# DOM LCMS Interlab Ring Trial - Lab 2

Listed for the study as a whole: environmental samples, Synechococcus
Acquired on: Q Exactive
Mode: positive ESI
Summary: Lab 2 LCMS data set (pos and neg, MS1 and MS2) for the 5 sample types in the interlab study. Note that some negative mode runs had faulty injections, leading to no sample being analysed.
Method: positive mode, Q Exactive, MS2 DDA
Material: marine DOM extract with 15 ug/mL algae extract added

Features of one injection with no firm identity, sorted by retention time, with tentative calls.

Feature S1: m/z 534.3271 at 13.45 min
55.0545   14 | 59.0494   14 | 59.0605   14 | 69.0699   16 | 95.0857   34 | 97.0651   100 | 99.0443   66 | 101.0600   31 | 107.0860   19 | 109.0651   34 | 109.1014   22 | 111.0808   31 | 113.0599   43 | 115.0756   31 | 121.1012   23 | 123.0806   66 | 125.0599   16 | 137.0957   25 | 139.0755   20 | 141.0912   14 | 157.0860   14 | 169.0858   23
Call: Tentative formulas, best first: C26H48NO10+ 0.67. The first would be C26H44O10 as [M+NH4]+. Assuming C26H48NO10+: assigned ions: 169.0858 C9H13O3+, 157.0860 C8H13O3+, 141.0912 C8H13O2+, 139.0755 C8H11O2+, 137.0957 C9H13O+, 125.0599 C7H9O2+, 115.0756 C6H11O2+, 113.0599 C6H9O2+, 111.0808 C7H11O+, 109.1014 C8H13+, 109.0651 C7H9O+, 107.0860 C8H11+, 101.0600 C5H9O2+, 99.0443 C5H7O2+, 97.0651 C6H9O+, 95.0857 C7H11+, 69.0699 C5H9+, 59.0494 C3H7O+, 55.0545 C4H7+.

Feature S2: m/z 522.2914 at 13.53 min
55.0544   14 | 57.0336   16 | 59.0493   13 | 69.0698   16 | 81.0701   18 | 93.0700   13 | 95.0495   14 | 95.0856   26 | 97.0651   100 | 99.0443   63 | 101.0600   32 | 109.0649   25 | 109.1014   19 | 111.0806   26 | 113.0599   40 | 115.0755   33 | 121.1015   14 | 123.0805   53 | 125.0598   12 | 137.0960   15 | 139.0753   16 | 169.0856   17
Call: Tentative formulas, best first: C24H44NO11+ 0.88; C28H44NO6S+ 0.10. The first would be C24H40O11 as [M+NH4]+. Assuming C24H44NO11+: assigned ions: 169.0856 C9H13O3+, 139.0753 C8H11O2+, 137.0960 C9H13O+, 125.0598 C7H9O2+, 115.0755 C6H11O2+, 113.0599 C6H9O2+, 111.0806 C7H11O+, 109.1014 C8H13+, 109.0649 C7H9O+, 101.0600 C5H9O2+, 99.0443 C5H7O2+, 97.0651 C6H9O+, 95.0856 C7H11+, 95.0495 C6H7O+, 93.0700 C7H9+, 81.0701 C6H9+, 69.0698 C5H9+, 59.0493 C3H7O+, 57.0336 C3H5O+, 55.0544 C4H7+.

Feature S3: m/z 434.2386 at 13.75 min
55.0544   13 (C4H7+) | 59.0494   13 (C3H7O+) | 81.0701   14 (C6H9+) | 95.0858   23 (C7H11+) | 97.0651   100 (C6H9O+) | 99.0443   75 (C5H7O2+) | 99.0809   16 (C6H11O+) | 101.0601   36 (C5H9O2+) | 109.0649   27 (C7H9O+) | 109.1016   16 (C8H13+) | 111.0441   14 (C6H7O2+) | 111.0807   30 (C7H11O+) | 113.0599   42 (C6H9O2+) | 115.0755   26 (C6H11O2+) | 121.1012   16 | 123.0805   51 | 125.0598   19 (C7H9O2+) | 137.0960   17 (C9H13O+) | 141.0909   14 (C8H13O2+) | 153.0912   13 (C9H13O2+) | 157.0857   15 (C8H13O3+) | 169.0856   27 (C9H13O3+)
Call: Best ion formula, uncertain: C20H36NO9+.

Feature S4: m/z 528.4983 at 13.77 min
60.0446   18 (C2H6NO+) | 67.0544   10 (C5H7+) | 69.0699   12 (C5H9+) | 81.0700   16 (C6H9+) | 83.0856   12 (C6H11+) | 89.0599   11 | 95.0859   22 (C7H11+) | 97.0652   13 (C6H9O+) | 97.1015   12 (C7H13+) | 99.0444   9 (C5H7O2+) | 109.1014   16 (C8H13+) | 112.0874   9 | 113.0599   8 (C6H9O2+) | 121.1012   7 | 123.0807   15 | 123.1169   8 (C9H15+) | 133.0863   7 | 244.2277   15 (C14H30NO2+) | 266.2844   35 (C18H36N+) | 284.2951   38 (C18H38NO+) | 492.4774   11 (C32H62NO2+ loss of 2 H2O) | 510.4875   100 (C32H64NO3+ loss of H2O)
Call: C32H66NO4+; most likely C32H65NO4 as [M+H]+. No structure assigned.

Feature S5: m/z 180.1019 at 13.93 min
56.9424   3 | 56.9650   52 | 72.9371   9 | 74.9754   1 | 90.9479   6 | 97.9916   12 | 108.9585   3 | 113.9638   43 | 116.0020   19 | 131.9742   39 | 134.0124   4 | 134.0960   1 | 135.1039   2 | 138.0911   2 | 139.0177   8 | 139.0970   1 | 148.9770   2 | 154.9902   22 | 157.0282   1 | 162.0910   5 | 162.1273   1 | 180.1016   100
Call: Best ion formula, uncertain: C10H14NO2+. Some main peaks are unassigned, so the spectrum may be mixed.

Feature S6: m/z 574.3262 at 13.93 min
57.0701   20 (C4H9+) | 67.0543   4 (C5H7+) | 69.0698   5 (C5H9+) | 71.0856   17 (C5H11+) | 75.0442   2 | 81.0700   10 (C6H9+) | 83.0856   11 (C6H11+) | 85.1014   13 (C6H13+) | 95.0858   21 (C7H11+) | 97.1014   6 (C7H13+) | 101.0603   2 | 109.0287   2 | 109.1014   12 (C8H13+) | 111.1171   2 | 123.1166   7 (C9H15+) | 127.0391   3 | 137.1323   3 | 221.2269   2 | 239.2370   31 (C16H31O+) | 257.2489   5 (C16H33O2+) | 313.2740   100 (C19H37O3+) | 331.2841   18 (C19H39O4+)
Call: Tentatively the lipid SQMG 16:0 (C25H48O11S, [M+NH4]+).

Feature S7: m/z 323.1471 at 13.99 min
73.0583   2 | 89.0595   3 (C4H9O2+) | 95.0858   5 (C7H11+) | 105.0703   3 (C8H9+) | 107.0166   2 | 109.0653   2 (C7H9O+) | 111.0440   3 (C6H7O2+) | 123.0802   7 | 137.0962   4 (C9H13O+) | 173.0961   3 (C12H13O+) | 177.0879   3 (C9H14NaO2+) | 179.0677   3 (C8H12NaO3+) | 185.0809   3 (C9H13O4+) | 235.1311   10 (C12H20NaO3+ loss of C3H4O3) | 259.1343   3 | 263.1286   3 (C15H19O4+ loss of H5NaO2) | 265.1037   12 (C12H18NaO5+ loss of C3H6O) | 276.8534   3 | 323.1470   100 (C15H24NaO6+ (precursor))
Call: Best ion formula, uncertain: C15H24NaO6+.

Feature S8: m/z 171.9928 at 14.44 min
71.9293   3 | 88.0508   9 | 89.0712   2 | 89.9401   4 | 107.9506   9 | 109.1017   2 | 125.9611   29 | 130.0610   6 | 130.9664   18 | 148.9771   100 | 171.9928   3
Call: Reads as inorganic or metal-containing ion.

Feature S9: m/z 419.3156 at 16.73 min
57.0701   47 (C4H9+) | 71.0855   100 (C5H11+) | 85.1013   55 (C6H13+) | 127.1480   5 (C9H19+) | 149.0234   74 (C8H5O3+) | 167.0339   8 (C8H7O4+)
Call: C26H43O4+; most likely C26H42O4 as [M+H]+. No structure assigned. Class: Benzene and substituted derivatives.
Possible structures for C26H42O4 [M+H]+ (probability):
- Diisononyl phthalate, CC(C)CCCCCCOC(=O)c1ccccc1C(=O)OCCCCCCC(C)C 0.30
- Bis(3,5,5-trimethylhexyl) phthalate, CC(CCOC(=O)c1ccccc1C(=O)OCCC(C)CC(C)(C)C)CC(C)(C)C 0.05
- bis(2,4-dimethylheptyl) benzene-1,2-dicarboxylate, CCCC(C)CC(C)COC(=O)c1ccccc1C(=O)OCC(C)CC(C)CCC 0.03
- something else 0.62
